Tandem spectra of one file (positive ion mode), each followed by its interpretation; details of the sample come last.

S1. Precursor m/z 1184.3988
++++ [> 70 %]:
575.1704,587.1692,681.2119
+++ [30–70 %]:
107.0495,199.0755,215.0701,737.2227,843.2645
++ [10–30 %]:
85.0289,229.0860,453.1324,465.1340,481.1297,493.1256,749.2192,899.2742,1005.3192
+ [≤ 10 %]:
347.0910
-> Composition C60H66NO24+; not identified further. Likely class: 2-arylbenzofuran flavonoids. Confidence 0.91. tR 254 s.
Peak assignments: 85.0289 C4H5O2+ | 107.0495 C7H7O+ | 199.0755 C13H11O2+ | 215.0701 C13H11O3+ | 229.0860 C14H13O3+ | 347.0910 C21H15O5+ | 453.1324 C28H21O6+ | 465.1340 C29H21O6+ | 481.1297 C29H21O7+ | 737.2227 C41H37O13+ | 843.2645 C48H43O14+ | 899.2742 C47H47O18+

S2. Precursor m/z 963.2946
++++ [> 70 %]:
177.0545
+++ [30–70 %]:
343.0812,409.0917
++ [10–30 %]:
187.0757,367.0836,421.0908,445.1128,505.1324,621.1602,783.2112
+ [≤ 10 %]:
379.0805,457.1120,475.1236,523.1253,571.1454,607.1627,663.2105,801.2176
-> Best ion formula, uncertain: C48H51O21+. A better scan would help confirm this. Confidence 0.80. tR 256 s.
Peak assignments: 177.0545 C10H9O3+ | 187.0757 C12H11O2+ | 343.0812 C18H15O7+ | 367.0836 C20H15O7+ | 379.0805 C21H15O7+ | 409.0917 C22H17O8+ | 421.0908 C23H17O8+ | 445.1128 C22H21O10+ | 457.1120 C23H21O10+ | 475.1236 C23H23O11+ | 505.1324 C24H25O12+ | 571.1454 C28H27O13+ | 607.1627 C35H27O10+ | 621.1602 C32H29O13+ | 801.2176 C45H37O14+

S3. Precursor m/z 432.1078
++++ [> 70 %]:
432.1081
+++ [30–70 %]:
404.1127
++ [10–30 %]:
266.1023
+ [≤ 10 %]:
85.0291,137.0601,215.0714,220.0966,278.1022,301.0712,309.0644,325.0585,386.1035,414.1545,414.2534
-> Candidate ion formulas, none certain: C24H18NO7+ (score 0.77, explains 91%); C16H22N3O9S+ (score 0.18, explains 91%). Top candidate: [M+H]+ of C24H17NO7. If C24H18NO7+: fragments: 404.1127 C23H18NO6+, 386.1035 C23H16NO5+, 301.0712 C16H13O6+, 137.0601 C8H9O2+. Mass differences fit CO to 404.1127. tR 257 s.

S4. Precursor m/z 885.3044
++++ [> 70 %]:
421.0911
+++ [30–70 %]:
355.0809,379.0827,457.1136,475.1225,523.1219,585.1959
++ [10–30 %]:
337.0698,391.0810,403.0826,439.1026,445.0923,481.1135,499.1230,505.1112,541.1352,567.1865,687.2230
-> Best ion formula, uncertain: C40H53O22+. Confidence 0.83. tR 259 s.
Peak assignments: 337.0698 C19H13O6+ | 355.0809 C19H15O7+ | 379.0827 C21H15O7+ | 391.0810 C22H15O7+ | 403.0826 C23H15O7+ | 421.0911 C23H17O8+ | 439.1026 C23H19O9+ | 445.0923 C25H17O8+ | 457.1136 C23H21O10+ | 475.1225 C23H23O11+ | 481.1135 C25H21O10+ | 499.1230 C25H23O11+ | 541.1352 C27H25O12+ | 567.1865 C30H31O11+ | 585.1959 C30H33O12+

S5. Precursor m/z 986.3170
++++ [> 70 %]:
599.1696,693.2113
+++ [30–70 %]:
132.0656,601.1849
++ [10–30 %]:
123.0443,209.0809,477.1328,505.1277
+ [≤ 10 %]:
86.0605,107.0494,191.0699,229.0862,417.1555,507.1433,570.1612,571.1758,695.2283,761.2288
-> By mass alone: 132.0656 C5H10NO3+, 123.0443 C7H7O2+, 86.0605 C4H8NO+. tR 259 s.

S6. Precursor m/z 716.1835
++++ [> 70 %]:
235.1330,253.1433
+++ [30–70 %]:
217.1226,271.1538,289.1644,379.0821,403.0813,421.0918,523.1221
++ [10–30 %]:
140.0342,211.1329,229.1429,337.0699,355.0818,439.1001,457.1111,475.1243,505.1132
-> Best ion formula, uncertain: C33H34NO17+. Confidence 0.58. tR 260 s.
Peak assignments: 211.1329 C12H19O3+ | 217.1226 C14H17O2+ | 229.1429 C12H21O4+ | 235.1330 C14H19O3+ | 253.1433 C14H21O4+ | 271.1538 C14H23O5+ | 337.0699 C19H13O6+ | 355.0818 C19H15O7+ | 379.0821 C21H15O7+ | 403.0813 C23H15O7+ | 421.0918 C23H17O8+ | 457.1111 C23H21O10+ | 475.1243 C23H23O11+ | 505.1132 C27H21O10+ | 523.1221 C27H23O11+

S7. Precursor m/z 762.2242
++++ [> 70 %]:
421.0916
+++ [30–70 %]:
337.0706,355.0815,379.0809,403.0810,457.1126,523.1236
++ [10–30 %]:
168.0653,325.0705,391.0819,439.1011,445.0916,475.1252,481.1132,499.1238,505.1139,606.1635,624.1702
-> Best ion formula, uncertain: C35H40NO18+. Confidence 0.82. tR 261 s.
Peak assignments: 168.0653 C8H10NO3+ | 325.0705 C18H13O6+ | 337.0706 C19H13O6+ | 355.0815 C19H15O7+ | 379.0809 C21H15O7+ | 391.0819 C22H15O7+ | 403.0810 C23H15O7+ | 421.0916 C23H17O8+ | 439.1011 C23H19O9+ | 445.0916 C25H17O8+ | 457.1126 C23H21O10+ | 475.1252 C23H23O11+ | 481.1132 C25H21O10+ | 499.1238 C25H23O11+ | 505.1139 C27H21O10+ | 523.1236 C27H23O11+ | 624.1702 C31H30NO13+

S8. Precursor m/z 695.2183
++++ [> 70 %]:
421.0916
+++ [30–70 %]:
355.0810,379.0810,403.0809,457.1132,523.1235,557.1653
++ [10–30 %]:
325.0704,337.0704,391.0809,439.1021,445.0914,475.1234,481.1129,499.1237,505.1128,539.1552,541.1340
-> C32H39O17+; most likely C32H38O17 as [M+H]+. No structure assigned. Some main peaks are unassigned, so the spectrum may be mixed. tR 263 s.

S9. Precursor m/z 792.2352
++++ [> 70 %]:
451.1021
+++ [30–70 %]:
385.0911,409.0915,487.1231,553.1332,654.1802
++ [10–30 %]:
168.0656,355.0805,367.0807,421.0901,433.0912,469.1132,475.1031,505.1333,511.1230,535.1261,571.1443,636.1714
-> Best ion formula, uncertain: C36H42NO19+. Confidence 0.70. tR 265 s.
Peak assignments: 168.0656 C8H10NO3+ | 355.0805 C19H15O7+ | 367.0807 C20H15O7+ | 385.0911 C20H17O8+ | 409.0915 C22H17O8+ | 421.0901 C23H17O8+ | 433.0912 C24H17O8+ | 451.1021 C24H19O9+ | 469.1132 C24H21O10+ | 475.1031 C26H19O9+ | 487.1231 C24H23O11+ | 505.1333 C24H25O12+ | 511.1230 C26H23O11+ | 535.1261 C28H23O11+ | 553.1332 C28H25O12+ | 571.1443 C28H27O13+ | 636.1714 C29H32O16+• | 654.1802 C32H32NO14+

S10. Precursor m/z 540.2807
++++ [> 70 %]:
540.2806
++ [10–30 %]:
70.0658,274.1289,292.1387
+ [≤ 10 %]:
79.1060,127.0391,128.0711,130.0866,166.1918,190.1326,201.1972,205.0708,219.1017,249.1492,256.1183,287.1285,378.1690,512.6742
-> Candidate ion formulas, none certain: C27H42NO10+ (score 0.70, explains 76%). If C27H42NO10+: peaks explained: 292.1387 C12H22NO7+, 287.1285 C17H19O4+, 274.1289 C12H20NO6+, 256.1183 C12H18NO5+, 249.1492 C15H21O3+, 219.1017 C13H15O3+, 205.0708 C8H13O6+, 127.0391 C6H7O3+. tR 266 s.

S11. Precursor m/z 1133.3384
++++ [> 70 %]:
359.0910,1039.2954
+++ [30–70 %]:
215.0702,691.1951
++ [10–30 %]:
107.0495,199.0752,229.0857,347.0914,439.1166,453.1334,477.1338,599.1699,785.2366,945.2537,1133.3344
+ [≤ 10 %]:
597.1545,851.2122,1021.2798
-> C70H53O15+; most likely C70H52O15 as [M+H]+. No structure assigned. Likely class: 2-arylbenzofuran flavonoids. Confidence 0.85. tR 267 s.
Peak assignments: 107.0495 C7H7O+ | 199.0752 C13H11O2+ | 215.0702 C13H11O3+ | 229.0857 C14H13O3+ | 347.0914 C21H15O5+ | 359.0910 C22H15O5+ | 439.1166 C27H19O6+ | 453.1334 C28H21O6+ | 477.1338 C30H21O6+ | 691.1951 C43H31O9+ | 851.2122 C52H35O12+ | 945.2537 C58H41O13+ | 1039.2954 C64H47O14+ (C6H6O lost) | 1133.3344 precursor

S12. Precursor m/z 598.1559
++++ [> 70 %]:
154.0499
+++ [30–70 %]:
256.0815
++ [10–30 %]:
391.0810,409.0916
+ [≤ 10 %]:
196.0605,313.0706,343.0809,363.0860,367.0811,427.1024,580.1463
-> Best ion formula, uncertain: C27H29NNaO13+. Another ion of the same compound would help confirm this. Confidence 0.71. tR 273 s.
Peak assignments: 154.0499 C7H8NO3+ | 196.0605 C9H10NO4+ | 256.0815 C11H14NO6+ | 313.0706 C17H13O6+

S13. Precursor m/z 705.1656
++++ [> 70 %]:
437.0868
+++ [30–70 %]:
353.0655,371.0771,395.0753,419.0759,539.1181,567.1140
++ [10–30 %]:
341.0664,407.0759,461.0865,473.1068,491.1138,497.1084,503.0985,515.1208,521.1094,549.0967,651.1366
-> Best ion formula, uncertain: C32H33O18+. A better scan would help confirm this. Confidence 0.67. tR 273 s.
Peak assignments: 341.0664 C18H13O7+ | 353.0655 C19H13O7+ | 371.0771 C19H15O8+ | 395.0753 C21H15O8+ | 407.0759 C22H15O8+ | 419.0759 C23H15O8+ | 437.0868 C23H17O9+ | 461.0865 C25H17O9+ | 473.1068 C23H21O11+ | 491.1138 C30H19O7+ | 497.1084 C25H21O11+ | 515.1208 C25H23O12+ | 521.1094 C27H21O11+ | 539.1181 C27H23O12+ | 567.1140 C28H23O13+ | 651.1366 C32H27O15+ (3 H2O lost)

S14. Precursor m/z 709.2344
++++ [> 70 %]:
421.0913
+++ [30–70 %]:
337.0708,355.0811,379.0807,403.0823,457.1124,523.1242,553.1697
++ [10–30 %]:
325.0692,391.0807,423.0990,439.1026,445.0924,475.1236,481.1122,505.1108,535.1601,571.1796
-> Composition C31H42NaO17+; not identified further. Likely class: Saccharolipids. A better scan would help confirm this. Confidence 0.90. tR 274 s.
Peak assignments: 325.0692 C16H14NaO6+ | 337.0708 C19H13O6+ | 423.0990 C12H23O16+ | 439.1026 C21H20NaO9+ | 457.1124 C21H22NaO10+ | 535.1601 C29H27O10+ | 553.1697 C29H29O11+

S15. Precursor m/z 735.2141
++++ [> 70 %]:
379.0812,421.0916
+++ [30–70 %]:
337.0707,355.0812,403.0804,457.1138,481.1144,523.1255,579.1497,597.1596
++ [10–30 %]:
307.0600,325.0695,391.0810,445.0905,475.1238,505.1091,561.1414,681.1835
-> C34H39O18+; most likely C34H38O18 as [M+H]+. No structure assigned. Confidence 0.87. tR 275 s.
Peak assignments: 307.0600 C18H11O5+ | 325.0695 C18H13O6+ | 337.0707 C19H13O6+ | 355.0812 C19H15O7+ | 379.0812 C21H15O7+ | 391.0810 C22H15O7+ | 403.0804 C23H15O7+ | 421.0916 C23H17O8+ | 457.1138 C23H21O10+ | 475.1238 C23H23O11+ | 481.1144 C25H21O10+ | 523.1255 C27H23O11+ | 597.1596 C30H29O13+ | 681.1835 C34H33O15+ (3 H2O lost)

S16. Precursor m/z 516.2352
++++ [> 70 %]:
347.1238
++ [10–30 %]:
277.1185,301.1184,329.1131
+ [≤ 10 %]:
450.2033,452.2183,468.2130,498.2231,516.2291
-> Candidate ion formulas, none certain: C26H34N3O8+ (score 0.47, explains 100%). tR 275 s.

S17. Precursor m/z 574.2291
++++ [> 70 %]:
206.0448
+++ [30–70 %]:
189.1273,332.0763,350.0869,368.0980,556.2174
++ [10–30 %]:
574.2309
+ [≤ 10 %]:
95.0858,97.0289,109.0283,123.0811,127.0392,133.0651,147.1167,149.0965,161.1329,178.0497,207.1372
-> Best ion formula, uncertain: C29H36NO11+. Confidence 0.63. tR 275 s.
Peak assignments: 161.1329 C12H17+ | 178.0497 C9H8NO3+ | 189.1273 C13H17O+ | 206.0448 C10H8NO4+ | 207.1372 C13H19O2+ | 332.0763 C16H14NO7+ | 350.0869 C16H16NO8+ | 368.0980 C16H18NO9+ | 556.2174 C29H34NO10+ (H2O lost) | 574.2309 precursor

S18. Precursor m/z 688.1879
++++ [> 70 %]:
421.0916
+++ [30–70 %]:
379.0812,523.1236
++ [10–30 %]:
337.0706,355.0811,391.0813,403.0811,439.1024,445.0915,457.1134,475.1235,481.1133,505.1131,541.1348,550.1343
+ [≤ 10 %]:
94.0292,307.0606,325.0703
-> Best ion formula, uncertain: C32H34NO16+. Confidence 0.87. tR 282 s.
Peak assignments: 94.0292 C5H4NO+ | 307.0606 C18H11O5+ | 325.0703 C18H13O6+ | 337.0706 C19H13O6+ | 355.0811 C19H15O7+ | 379.0812 C21H15O7+ | 391.0813 C22H15O7+ | 403.0811 C23H15O7+ | 421.0916 C23H17O8+ | 439.1024 C23H19O9+ | 445.0915 C25H17O8+ | 457.1134 C23H21O10+ | 475.1235 C23H23O11+ | 481.1133 C25H21O10+ | 505.1131 C27H21O10+ | 523.1236 C27H23O11+ | 541.1348 C27H25O12+ | 550.1343 C28H24NO11+

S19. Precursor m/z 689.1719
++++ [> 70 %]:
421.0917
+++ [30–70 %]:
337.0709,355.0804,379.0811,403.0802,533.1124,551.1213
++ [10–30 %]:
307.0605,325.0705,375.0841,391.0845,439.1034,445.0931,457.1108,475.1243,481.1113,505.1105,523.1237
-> Best ion formula, uncertain: C32H33O17+. Confidence 0.58. tR 284 s.
Peak assignments: 307.0605 C18H11O5+ | 325.0705 C18H13O6+ | 337.0709 C19H13O6+ | 355.0804 C19H15O7+ | 379.0811 C21H15O7+ | 403.0802 C23H15O7+ | 421.0917 C23H17O8+ | 439.1034 C23H19O9+ | 445.0931 C25H17O8+ | 475.1243 C23H23O11+ | 481.1113 C25H21O10+ | 523.1237 C27H23O11+ | 533.1124 C21H25O16+ | 551.1213 C28H23O12+

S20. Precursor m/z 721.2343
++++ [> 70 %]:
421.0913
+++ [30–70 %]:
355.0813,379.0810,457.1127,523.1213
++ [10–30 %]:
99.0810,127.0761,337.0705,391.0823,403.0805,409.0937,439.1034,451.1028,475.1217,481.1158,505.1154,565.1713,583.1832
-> Best ion formula, uncertain: C34H41O17+. Confidence 0.60. tR 285 s.
Peak assignments: 99.0810 C6H11O+ | 127.0761 C7H11O2+ | 337.0705 C19H13O6+ | 355.0813 C19H15O7+ | 379.0810 C21H15O7+ | 391.0823 C22H15O7+ | 409.0937 C22H17O8+ | 421.0913 C23H17O8+ | 439.1034 C23H19O9+ | 451.1028 C24H19O9+ | 457.1127 C23H21O10+ | 475.1217 C23H23O11+ | 481.1158 C25H21O10+ | 583.1832 C30H31O12+

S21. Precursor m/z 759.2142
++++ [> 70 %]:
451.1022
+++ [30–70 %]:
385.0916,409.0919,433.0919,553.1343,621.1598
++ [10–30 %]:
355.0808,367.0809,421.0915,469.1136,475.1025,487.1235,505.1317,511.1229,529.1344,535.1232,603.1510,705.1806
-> Candidate ion formulas, none certain: C34H40NaO18+ (score 0.19, explains 100%). Mass differences fit 3 H2O to 705.1806. tR 285 s.

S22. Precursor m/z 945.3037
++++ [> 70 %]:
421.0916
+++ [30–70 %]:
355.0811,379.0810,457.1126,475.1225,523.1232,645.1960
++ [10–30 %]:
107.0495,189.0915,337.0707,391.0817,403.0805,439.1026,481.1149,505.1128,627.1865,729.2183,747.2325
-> C43H54NaO22+; most likely C43H54O22 as [M+Na]+. No structure assigned. Another ion of the same compound would help confirm this. Confidence 0.77. tR 287 s.
Peak assignments: 107.0495 C7H7O+ | 189.0915 C12H13O2+ | 337.0707 C19H13O6+ | 391.0817 C22H15O7+ | 627.1865 C33H32NaO11+ | 645.1960 C33H34NaO12+ | 729.2183 C30H42NaO19+

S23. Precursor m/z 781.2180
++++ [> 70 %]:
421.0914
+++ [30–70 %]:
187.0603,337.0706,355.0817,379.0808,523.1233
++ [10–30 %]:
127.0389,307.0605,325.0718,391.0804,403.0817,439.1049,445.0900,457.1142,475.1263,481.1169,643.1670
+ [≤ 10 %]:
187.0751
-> Best ion formula, uncertain: C35H41O20+. Confidence 0.73. tR 287 s.
Peak assignments: 127.0389 C6H7O3+ | 187.0603 C8H11O5+ | 187.0751 C12H11O2+ | 307.0605 C18H11O5+ | 325.0718 C18H13O6+ | 337.0706 C19H13O6+ | 355.0817 C19H15O7+ | 379.0808 C21H15O7+ | 391.0804 C22H15O7+ | 403.0817 C23H15O7+ | 421.0914 C23H17O8+ | 439.1049 C23H19O9+ | 457.1142 C23H21O10+ | 475.1263 C23H23O11+ | 481.1169 C18H25O15+ | 523.1233 C27H23O11+ | 643.1670 C31H31O15+

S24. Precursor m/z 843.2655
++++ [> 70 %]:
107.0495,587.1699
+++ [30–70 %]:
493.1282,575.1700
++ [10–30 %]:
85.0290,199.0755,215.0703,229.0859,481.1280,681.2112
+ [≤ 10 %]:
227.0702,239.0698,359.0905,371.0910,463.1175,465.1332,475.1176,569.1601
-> [M+H]+ of C48H42O14; a weak lead is OCC1OC(Oc2cc(O)c3c(c2)C2C(c4ccc(O)cc4)c4c(O)cc(O)cc4C4c5c(cc(O)cc5C2C3c2ccc(O)cc2)OC4c2ccc(O)cc2)C(O)C(O)C1O or something close to it. Likely class: 2-arylbenzofuran flavonoids. Confidence 0.52. tR 288 s.
Peak assignments: 85.0290 C4H5O2+ | 107.0495 C7H7O+ | 199.0755 C13H11O2+ | 215.0703 C13H11O3+ | 227.0702 C14H11O3+ | 229.0859 C14H13O3+ | 239.0698 C15H11O3+ | 359.0905 C22H15O5+ | 371.0910 C23H15O5+ | 463.1175 C29H19O6+ | 465.1332 C29H21O6+ | 475.1176 C30H19O6+ | 481.1280 C29H21O7+ | 493.1282 C30H21O7+ | 569.1601 C36H25O7+ | 575.1700 C35H27O8+ | 587.1699 C36H27O8+ | 681.2112 C42H33O9+

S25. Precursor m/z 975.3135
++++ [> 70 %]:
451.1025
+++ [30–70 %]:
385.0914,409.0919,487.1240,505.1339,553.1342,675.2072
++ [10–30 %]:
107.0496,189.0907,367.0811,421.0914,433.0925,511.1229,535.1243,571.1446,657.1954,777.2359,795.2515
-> C46H55O23+; most likely C46H54O23 as [M+H]+. No structure assigned. A better scan would help confirm this. Confidence 0.78. tR 289 s.
Peak assignments: 107.0496 C7H7O+ | 189.0907 C12H13O2+ | 367.0811 C20H15O7+ | 385.0914 C20H17O8+ | 409.0919 C22H17O8+ | 421.0914 C23H17O8+ | 433.0925 C24H17O8+ | 451.1025 C24H19O9+ | 487.1240 C24H23O11+ | 505.1339 C24H25O12+ | 511.1229 C26H23O11+ | 553.1342 C28H25O12+ | 571.1446 C28H27O13+ | 657.1954 C36H33O12+ | 675.2072 C36H35O13+ | 777.2359 C40H41O16+ | 795.2515 C40H43O17+

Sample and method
Organism or sample type: Welwitschia mirabilis
Acquired on: Orbitrap Fusion
Setting: botanical garden, adult live plants
Material: leaf
Title: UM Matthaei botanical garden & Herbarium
